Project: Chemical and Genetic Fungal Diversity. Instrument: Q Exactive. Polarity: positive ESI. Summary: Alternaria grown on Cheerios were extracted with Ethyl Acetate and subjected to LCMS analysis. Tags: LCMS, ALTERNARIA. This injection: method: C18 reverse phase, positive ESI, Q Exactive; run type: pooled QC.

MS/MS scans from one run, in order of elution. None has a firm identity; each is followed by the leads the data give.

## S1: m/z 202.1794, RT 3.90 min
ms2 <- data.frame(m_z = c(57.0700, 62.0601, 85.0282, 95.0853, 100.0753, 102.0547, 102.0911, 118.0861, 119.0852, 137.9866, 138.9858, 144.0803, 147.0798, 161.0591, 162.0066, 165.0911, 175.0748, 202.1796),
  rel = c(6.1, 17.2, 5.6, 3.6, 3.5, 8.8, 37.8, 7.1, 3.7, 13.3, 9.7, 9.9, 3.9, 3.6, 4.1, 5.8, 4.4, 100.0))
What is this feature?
C11H24NO2+; most likely C11H23NO2 as [M+H]+. No structure assigned. Confidence 0.80.
Structure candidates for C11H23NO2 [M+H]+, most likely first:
4-Hydroxy-1-(2-hydroxyethyl)-2,2,6,6-tetramethylpiperidine, CC1(C)CC(O)CC(C)(C)N1CCO 0.22
none of these 0.78
Annotated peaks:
57.0700 C4H9+
62.0601 C2H8NO+
85.0282 C4H5O2+
95.0853 C7H11+
100.0753 C5H10NO+
102.0547 C4H8NO2+
102.0911 C5H12NO+
118.0861 C5H12NO2+ (loss of C6H12)
202.1796 precursor

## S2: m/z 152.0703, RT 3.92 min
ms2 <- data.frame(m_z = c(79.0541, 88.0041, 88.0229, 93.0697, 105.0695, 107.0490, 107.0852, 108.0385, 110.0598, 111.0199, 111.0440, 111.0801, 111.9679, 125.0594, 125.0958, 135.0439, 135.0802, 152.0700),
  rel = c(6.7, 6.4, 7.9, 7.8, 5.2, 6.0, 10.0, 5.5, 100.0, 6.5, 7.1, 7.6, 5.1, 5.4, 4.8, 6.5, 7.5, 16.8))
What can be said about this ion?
C8H10NO2+; most likely C8H9NO2 as [M+H]+. No structure assigned. Confidence 0.90.
Structure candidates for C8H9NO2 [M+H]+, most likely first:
Acetaminophen, CC(=O)Nc1ccc(O)cc1 0.26
3-Acetamidophenol, CC(=O)Nc1cccc(O)c1 0.08
none of these 0.66
Annotated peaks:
79.0541 C6H7+ (loss of C2H3NO2)
93.0697 C7H9+ (loss of CHNO2)
107.0490 C7H7O+ (loss of CH3NO)
110.0598 C6H8NO+ (loss of C2H2O)
111.0440 C6H7O2+ (loss of C2H3N)
125.0594 C7H9O2+ (loss of HCN)
135.0439 C8H7O2+ (loss of NH3)
152.0700 precursor

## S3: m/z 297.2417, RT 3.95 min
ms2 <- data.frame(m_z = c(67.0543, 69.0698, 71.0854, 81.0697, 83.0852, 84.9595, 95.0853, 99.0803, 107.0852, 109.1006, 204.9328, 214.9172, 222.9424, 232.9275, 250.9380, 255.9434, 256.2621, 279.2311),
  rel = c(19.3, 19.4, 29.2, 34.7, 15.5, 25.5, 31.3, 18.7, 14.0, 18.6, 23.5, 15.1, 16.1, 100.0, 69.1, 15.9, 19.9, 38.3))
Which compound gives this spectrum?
Ion formula C18H33O3+; adduct and structure open. Some main peaks are unassigned, so the spectrum may be mixed.

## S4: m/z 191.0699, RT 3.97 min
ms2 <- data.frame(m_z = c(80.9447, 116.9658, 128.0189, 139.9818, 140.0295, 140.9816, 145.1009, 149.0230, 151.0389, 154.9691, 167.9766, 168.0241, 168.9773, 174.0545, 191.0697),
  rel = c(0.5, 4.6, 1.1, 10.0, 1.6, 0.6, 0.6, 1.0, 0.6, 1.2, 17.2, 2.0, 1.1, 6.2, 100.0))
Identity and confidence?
Best ion formula, uncertain: C11H11O3+. A better scan would help confirm this.

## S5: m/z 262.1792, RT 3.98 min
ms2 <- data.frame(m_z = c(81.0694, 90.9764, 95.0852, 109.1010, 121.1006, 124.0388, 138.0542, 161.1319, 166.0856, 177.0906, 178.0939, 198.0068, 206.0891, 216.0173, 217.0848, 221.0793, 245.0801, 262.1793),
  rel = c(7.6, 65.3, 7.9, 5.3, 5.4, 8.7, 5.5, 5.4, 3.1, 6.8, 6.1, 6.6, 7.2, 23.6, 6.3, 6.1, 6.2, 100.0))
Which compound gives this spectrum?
Best ion formula, uncertain: C16H24NO2+. A better scan would help confirm this.

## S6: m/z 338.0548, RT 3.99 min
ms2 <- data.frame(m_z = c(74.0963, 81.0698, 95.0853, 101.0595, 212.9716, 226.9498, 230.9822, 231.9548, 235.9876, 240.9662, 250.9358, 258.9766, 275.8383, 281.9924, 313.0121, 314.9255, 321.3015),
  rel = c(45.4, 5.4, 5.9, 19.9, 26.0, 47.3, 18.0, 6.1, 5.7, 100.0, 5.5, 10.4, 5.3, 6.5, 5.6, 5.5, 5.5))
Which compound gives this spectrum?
Reads as inorganic or metal-containing ion. Confidence 0.80.

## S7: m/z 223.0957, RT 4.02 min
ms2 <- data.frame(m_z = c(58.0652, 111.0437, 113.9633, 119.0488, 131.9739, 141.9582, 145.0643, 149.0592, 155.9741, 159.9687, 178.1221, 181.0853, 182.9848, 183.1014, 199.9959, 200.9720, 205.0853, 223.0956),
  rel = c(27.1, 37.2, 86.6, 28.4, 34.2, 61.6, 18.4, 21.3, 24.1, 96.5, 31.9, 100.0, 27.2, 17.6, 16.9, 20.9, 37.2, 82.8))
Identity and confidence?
C12H15O4+; most likely C12H14O4 as [M+H]+. No structure assigned.

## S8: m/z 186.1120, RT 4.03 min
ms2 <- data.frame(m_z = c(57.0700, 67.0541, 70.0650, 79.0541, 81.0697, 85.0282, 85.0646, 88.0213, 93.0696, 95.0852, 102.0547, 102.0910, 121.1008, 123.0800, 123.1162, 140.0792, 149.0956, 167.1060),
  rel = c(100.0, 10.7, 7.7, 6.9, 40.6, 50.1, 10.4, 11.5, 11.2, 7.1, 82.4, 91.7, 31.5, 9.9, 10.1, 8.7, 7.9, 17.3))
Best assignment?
C9H16NO3+; most likely C9H15NO3 as [M+H]+. No structure assigned. Confidence 0.83.
Structure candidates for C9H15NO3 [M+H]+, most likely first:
CC(=O)CC(=O)NC(=O)CC(C)C (in silico) 0.07
2-methyl-N-(3-oxobutanoyl)butanamide, CCC(C)C(=O)NC(=O)CC(C)=O 0.06
N-(3-oxobutanoyl)pentanamide, CCCCC(=O)NC(=O)CC(C)=O 0.04
none of these 0.83
Annotated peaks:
57.0700 C4H9+
67.0541 C5H7+
70.0650 C4H8N+
79.0541 C6H7+
81.0697 C6H9+
85.0282 C4H5O2+
85.0646 C5H9O+
93.0696 C7H9+ (loss of C2H7NO3)
95.0852 C7H11+ (loss of C2H5NO3)
102.0547 C4H8NO2+ (loss of C5H8O)
102.0910 C5H12NO+ (loss of C4H4O2)
123.0800 C8H11O+ (loss of CH5NO2)
